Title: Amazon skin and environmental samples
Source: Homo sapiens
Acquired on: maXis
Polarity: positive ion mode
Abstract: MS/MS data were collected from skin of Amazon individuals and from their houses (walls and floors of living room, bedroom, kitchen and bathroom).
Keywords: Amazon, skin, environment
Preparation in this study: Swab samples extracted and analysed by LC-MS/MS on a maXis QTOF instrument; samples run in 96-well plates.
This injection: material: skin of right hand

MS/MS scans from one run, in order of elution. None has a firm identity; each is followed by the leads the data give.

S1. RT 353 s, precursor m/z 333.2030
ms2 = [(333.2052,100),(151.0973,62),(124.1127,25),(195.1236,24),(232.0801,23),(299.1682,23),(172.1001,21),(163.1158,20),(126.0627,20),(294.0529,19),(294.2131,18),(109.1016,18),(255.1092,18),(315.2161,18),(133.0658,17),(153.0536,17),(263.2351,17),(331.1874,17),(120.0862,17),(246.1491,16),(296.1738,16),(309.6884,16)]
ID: Best ion formula, uncertain: C18H30NaO4+. This ion alone may not settle the call. Some main peaks are unassigned, so the spectrum may be mixed.

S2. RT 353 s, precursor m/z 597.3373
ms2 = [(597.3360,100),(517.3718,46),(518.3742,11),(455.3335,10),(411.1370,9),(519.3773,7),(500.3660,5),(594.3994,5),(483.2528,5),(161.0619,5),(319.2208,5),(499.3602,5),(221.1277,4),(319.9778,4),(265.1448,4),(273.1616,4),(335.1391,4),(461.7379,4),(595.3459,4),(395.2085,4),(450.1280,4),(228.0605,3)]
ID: Mass differences fit HPO3 to 517.3718.

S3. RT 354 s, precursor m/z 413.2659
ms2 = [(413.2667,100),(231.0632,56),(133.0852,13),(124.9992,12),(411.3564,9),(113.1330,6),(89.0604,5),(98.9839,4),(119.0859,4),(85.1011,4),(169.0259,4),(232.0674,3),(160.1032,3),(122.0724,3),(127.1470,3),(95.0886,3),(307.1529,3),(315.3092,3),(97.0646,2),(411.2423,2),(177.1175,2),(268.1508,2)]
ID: Ion C19H42O7P+, likely [M+H]+ of C19H41O7P; structure open. Likely class: Organic phosphoric acids and derivatives. A better scan would help confirm this. (p = 0.83).
Peak assignments: 85.1011 = C6H13+ | 89.0604 = C4H9O2+ | 97.0646 = C6H9O+ | 98.9839 = H4O4P+ | 113.1330 = C8H17+ | 119.0859 = C9H11+ | 124.9992 = C2H6O4P+ | 133.0852 = C6H13O3+ | 169.0259 = C4H10O5P+ | 231.0632 = C6H16O7P+ | 413.2667 = C19H42O7P+ precursor
Candidates for C19H41O7P [M+H]+, with the chance of each: 2-[2-(2-tridecoxyethoxy)ethoxy]ethyl dihydrogen phosphate, CCCCCCCCCCCCCOCCOCCOCCOP(=O)(O)O (0.30) | CC(C)CCCCCCCCCCOCCOCCOCCOP(=O)(O)O (0.19) | CCCCCCCCCCCCCOP(=O)(O)OCCOCCOCCO (0.03) | other (0.48)

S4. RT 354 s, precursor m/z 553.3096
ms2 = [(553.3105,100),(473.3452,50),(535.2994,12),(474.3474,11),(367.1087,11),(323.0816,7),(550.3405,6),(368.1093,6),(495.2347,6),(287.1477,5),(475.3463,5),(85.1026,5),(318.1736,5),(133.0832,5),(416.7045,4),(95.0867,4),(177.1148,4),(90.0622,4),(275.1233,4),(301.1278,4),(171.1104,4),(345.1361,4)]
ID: Mass differences fit H2O to 535.2994, HPO3 to 473.3452.

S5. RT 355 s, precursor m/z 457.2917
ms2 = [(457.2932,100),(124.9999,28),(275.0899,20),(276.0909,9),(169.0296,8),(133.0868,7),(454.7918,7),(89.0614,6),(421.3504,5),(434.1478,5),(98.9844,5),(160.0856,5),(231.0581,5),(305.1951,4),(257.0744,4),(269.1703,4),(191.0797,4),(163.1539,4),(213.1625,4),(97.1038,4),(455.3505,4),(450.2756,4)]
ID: Small ions: 133.0868 C6H13O3+. Often a marker: 133.0868 (polyethylene glycol unit); isomers are possible.

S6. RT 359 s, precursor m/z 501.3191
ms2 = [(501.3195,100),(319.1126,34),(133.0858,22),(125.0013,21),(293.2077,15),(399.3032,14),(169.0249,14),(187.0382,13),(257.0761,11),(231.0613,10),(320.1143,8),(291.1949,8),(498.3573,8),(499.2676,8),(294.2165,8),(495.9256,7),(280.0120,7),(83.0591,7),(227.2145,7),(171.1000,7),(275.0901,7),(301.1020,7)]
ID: Unknown.

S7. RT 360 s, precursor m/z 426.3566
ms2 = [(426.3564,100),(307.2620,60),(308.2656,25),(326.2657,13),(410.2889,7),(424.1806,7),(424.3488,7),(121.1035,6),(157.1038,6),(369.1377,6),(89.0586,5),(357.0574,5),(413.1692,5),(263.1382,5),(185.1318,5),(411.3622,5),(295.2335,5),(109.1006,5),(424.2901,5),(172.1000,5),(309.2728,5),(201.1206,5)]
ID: Small ions: 109.1006 C8H13+.

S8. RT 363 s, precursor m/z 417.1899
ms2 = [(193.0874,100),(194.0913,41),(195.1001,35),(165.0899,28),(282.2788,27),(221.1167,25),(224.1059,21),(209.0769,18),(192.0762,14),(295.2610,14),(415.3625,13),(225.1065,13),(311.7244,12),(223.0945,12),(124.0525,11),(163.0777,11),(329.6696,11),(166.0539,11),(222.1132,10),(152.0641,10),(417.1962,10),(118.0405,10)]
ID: Best ion formula, uncertain: C23H29O7+. A better scan would help confirm this.

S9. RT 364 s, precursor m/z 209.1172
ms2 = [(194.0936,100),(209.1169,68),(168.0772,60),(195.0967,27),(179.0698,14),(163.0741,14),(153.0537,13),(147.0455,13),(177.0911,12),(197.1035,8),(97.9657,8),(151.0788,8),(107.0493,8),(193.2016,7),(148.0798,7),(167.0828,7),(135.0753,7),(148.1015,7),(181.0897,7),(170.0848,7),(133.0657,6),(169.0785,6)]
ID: The ion is C12H17O3+. A better scan would help confirm this. (p = 0.98).
Peak assignments: 107.0493 = C7H7O+ | 133.0657 = C9H9O+ (loss of C3H8O2) | 153.0537 = C8H9O3+ (loss of C4H8) | 168.0772 = C9H12O3+• | 177.0911 = C11H13O2+ (loss of CH4O) | 179.0698 = C10H11O3+ (loss of C2H6) | 194.0936 = C11H14O3+• | 209.1169 = C12H17O3+ precursor
Candidates for C12H16O3 [M+H]+, with the chance of each: Elemicin, C=CCc1cc(OC)c(OC)c(OC)c1 (0.21) | gamma-Asarone, C=CCc1cc(OC)c(OC)cc1OC (0.16) | alpha-Asarone, CC=Cc1cc(OC)c(OC)cc1OC (0.12) | Isoelemicin, CC=Cc1cc(OC)c(OC)c(OC)c1 (0.10) | 1-ethoxy-2-methoxy-4-prop-2-enoxybenzene, C=CCOc1ccc(OCC)c(OC)c1 (0.05) | other (0.36)

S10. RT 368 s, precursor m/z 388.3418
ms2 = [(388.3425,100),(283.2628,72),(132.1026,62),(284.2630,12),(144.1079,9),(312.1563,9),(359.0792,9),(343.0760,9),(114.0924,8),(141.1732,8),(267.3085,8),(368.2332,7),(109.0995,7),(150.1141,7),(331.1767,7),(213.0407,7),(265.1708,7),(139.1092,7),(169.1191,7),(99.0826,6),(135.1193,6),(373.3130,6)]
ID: Best ion formula, uncertain: C22H46NO4+. Likely class: Fatty Acyls. (p = 0.59).
Peak assignments: 114.0924 = C6H12NO+ | 132.1026 = C6H14NO2+ | 283.2628 = C18H35O2+ | 388.3425 = C22H46NO4+ precursor
Candidates for C22H45NO4 [M+H]+, with the chance of each: 2-[bis(2-hydroxyethyl)amino]ethyl hexadecanoate, CCCCCCCCCCCCCCCC(=O)OCCN(CCO)CCO (0.29) | 2-[2-(2-aminoethoxy)ethoxy]ethyl hexadecanoate, CCCCCCCCCCCCCCCC(=O)OCCOCCOCCN (0.04) | other (0.67)

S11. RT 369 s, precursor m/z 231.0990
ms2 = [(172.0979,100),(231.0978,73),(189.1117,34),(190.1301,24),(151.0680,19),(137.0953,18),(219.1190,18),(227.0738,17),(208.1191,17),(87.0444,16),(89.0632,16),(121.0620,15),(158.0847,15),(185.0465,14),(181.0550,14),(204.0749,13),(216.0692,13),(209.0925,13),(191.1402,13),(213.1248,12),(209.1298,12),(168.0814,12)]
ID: Best ion formula, uncertain: C12H16NaO3+. This ion alone may not settle the call. Some main peaks are unassigned, so the spectrum may be mixed.

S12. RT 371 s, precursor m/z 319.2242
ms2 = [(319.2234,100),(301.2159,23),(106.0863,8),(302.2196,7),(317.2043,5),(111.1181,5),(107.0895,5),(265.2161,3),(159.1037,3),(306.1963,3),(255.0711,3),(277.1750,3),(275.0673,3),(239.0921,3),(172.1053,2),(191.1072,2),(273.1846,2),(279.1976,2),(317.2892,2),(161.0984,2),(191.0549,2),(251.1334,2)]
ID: Best ion formula, uncertain: C18H32NaO3+. This ion alone may not settle the call.

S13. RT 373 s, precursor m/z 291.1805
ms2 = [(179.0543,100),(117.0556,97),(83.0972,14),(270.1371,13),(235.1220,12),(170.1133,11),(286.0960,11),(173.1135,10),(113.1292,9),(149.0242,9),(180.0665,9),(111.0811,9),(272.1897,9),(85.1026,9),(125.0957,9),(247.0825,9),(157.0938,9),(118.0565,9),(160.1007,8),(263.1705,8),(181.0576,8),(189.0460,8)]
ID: Best ion formula, uncertain: C14H27O6+. (p = 0.58).
Peak assignments: 111.0811 = C7H11O+ | 117.0556 = C5H9O3+ | 125.0957 = C8H13O+ | 179.0543 = C6H11O6+
Candidates for C14H26O6 [M+H]+, with the chance of each: butan-2-yl 3-butan-2-yloxycarbonyloxybutan-2-yl carbonate, CCC(C)OC(=O)OC(C)C(C)OC(=O)OC(C)CC (0.20) | tert-butyl 3-(2-methylpropoxycarbonyloxy)butyl carbonate, CC(C)COC(=O)OC(C)CCOC(=O)OC(C)(C)C (0.07) | CC(OC(=O)OC(C)(C)C)C(C)OC(=O)OC(C)(C)C (0.04) | other (0.69)

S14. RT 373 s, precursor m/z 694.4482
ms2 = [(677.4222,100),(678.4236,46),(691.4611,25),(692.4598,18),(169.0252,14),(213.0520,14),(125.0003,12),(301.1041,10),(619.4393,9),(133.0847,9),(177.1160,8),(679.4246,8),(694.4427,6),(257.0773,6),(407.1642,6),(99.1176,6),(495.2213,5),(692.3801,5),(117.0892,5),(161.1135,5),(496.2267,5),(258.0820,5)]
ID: Mass differences fit NH3 to 677.4222. Small ions: 99.1176 C7H15+.

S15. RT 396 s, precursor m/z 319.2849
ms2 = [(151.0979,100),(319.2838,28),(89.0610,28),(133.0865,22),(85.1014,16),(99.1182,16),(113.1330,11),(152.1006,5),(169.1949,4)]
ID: Small ions: 133.0865 C6H13O3+, 113.1330 C8H17+, 85.1014 C6H13+. Often a marker: 133.0865 (polyethylene glycol unit); isomers are possible.

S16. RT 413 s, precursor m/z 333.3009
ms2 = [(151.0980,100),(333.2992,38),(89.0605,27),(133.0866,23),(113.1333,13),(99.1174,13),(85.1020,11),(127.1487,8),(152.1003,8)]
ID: The ion is C19H41O4+.

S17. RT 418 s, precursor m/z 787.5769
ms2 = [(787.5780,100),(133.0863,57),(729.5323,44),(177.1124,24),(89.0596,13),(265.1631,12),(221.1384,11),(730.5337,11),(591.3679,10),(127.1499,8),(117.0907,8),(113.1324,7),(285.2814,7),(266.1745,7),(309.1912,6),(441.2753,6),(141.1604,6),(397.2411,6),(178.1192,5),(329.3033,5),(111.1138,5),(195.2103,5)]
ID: Small ions: 133.0863 C6H13O3+, 113.1324 C8H17+, 89.0596 C4H9O2+. Often a marker: 133.0863 (polyethylene glycol unit), 89.0596 (polyethylene glycol unit); isomers are possible.

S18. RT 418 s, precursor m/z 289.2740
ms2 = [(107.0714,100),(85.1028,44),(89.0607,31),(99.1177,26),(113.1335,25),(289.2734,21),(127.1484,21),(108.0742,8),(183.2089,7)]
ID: Best ion formula, uncertain: C17H37O3+. A better scan would help confirm this.

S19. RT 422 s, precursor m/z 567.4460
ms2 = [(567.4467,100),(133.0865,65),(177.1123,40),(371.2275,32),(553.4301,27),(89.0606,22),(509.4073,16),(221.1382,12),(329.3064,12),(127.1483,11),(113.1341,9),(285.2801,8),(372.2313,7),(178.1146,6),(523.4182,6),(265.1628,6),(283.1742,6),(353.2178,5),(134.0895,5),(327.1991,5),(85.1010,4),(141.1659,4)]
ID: [M+H]+ of C30H62O9; a weak lead is CCCCCCCCCCCCCCOCCOCCOCCOCCOCCOCCOCCOCCO or something close to it. Likely class: Organooxygen compounds. (p = 0.51).
Peak assignments: 85.1010 = C6H13+ | 89.0606 = C4H9O2+ | 127.1483 = C9H19+ | 133.0865 = C6H13O3+ | 177.1123 = C8H17O4+ | 221.1382 = C10H21O5+ | 283.1742 = C12H27O7+ | 285.2801 = C18H37O2+ | 329.3064 = C20H41O3+ | 353.2178 = C16H33O8+ | 371.2275 = C16H35O9+ | 509.4073 = C27H57O8+ (loss of C3H6O) | 523.4182 = C28H59O8+ (loss of C2H4O) | 553.4301 = C29H61O9+ (loss of CH2) | 567.4467 = C30H63O9+ precursor
Candidates for C30H62O9 [M+H]+, with the chance of each: CCCCCCCCCCCCCCOCCOCCOCCOCCOCCOCCOCCOCCO (0.35) | other (0.65)

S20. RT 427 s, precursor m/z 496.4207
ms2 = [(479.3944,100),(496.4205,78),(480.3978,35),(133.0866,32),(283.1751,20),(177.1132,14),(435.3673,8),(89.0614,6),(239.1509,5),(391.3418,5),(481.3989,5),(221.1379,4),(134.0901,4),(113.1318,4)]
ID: [M+NH4]+ of C26H54O7; a weak lead is 3,6,9,12,15,18-Hexaoxadotriacontan-1-ol, CCCCCCCCCCCCCCOCCOCCOCCOCCOCCOCCO or something close to it. Likely class: Organooxygen compounds. (p = 0.52).
Peak assignments: 113.1318 = C8H17+ | 283.1751 = C12H27O7+ | 391.3418 = C22H47O5+ | 435.3673 = C24H51O6+ (loss of C2H7NO) | 479.3944 = C26H55O7+ (loss of NH3) | 496.4205 = C26H58NO7+ precursor
Candidates for C26H54O7 [M+NH4]+, with the chance of each: 3,6,9,12,15,18-Hexaoxadotriacontan-1-ol, CCCCCCCCCCCCCCOCCOCCOCCOCCOCCOCCO (0.38) | other (0.62)

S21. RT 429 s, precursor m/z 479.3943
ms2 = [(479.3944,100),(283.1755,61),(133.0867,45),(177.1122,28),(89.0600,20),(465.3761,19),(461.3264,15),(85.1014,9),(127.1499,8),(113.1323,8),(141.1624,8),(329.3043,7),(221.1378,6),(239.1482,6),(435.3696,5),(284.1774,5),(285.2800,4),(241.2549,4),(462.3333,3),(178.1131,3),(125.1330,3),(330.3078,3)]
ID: [M+H]+ of C26H54O7; a weak lead is 3,6,9,12,15,18-Hexaoxadotriacontan-1-ol, CCCCCCCCCCCCCCOCCOCCOCCOCCOCCOCCO or something close to it. Likely class: Organooxygen compounds. (p = 0.51).
Peak assignments: 85.1014 = C6H13+ | 113.1323 = C8H17+ | 125.1330 = C9H17+ | 239.1482 = C10H23O6+ | 283.1755 = C12H27O7+ | 285.2800 = C18H37O2+ | 329.3043 = C20H41O3+ | 435.3696 = C24H51O6+ (loss of C2H4O) | 465.3761 = C25H53O7+ (loss of CH2) | 479.3944 = C26H55O7+ precursor
Candidates for C26H54O7 [M+H]+, with the chance of each: 3,6,9,12,15,18-Hexaoxadotriacontan-1-ol, CCCCCCCCCCCCCCOCCOCCOCCOCCOCCOCCO (0.28) | other (0.72)

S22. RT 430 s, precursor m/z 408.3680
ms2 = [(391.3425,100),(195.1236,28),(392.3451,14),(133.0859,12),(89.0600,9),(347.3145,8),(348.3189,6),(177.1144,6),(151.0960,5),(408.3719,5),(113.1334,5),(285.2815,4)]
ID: [M+NH4]+ of C22H46O5; a weak lead is 2-[2-[2-(2-tetradecoxyethoxy)ethoxy]ethoxy]ethanol, CCCCCCCCCCCCCCOCCOCCOCCOCCO or something close to it. Likely class: Organooxygen compounds. (p = 0.60).
Peak assignments: 113.1334 = C8H17+ | 151.0960 = C6H15O4+ | 195.1236 = C8H19O5+ | 347.3145 = C20H43O4+ (loss of C2H7NO) | 391.3425 = C22H47O5+ (loss of NH3) | 408.3719 = C22H50NO5+ precursor
Candidates for C22H46O5 [M+NH4]+, with the chance of each: 2-[2-[2-(2-tetradecoxyethoxy)ethoxy]ethoxy]ethanol, CCCCCCCCCCCCCCOCCOCCOCCOCCO (0.60) | other (0.40)
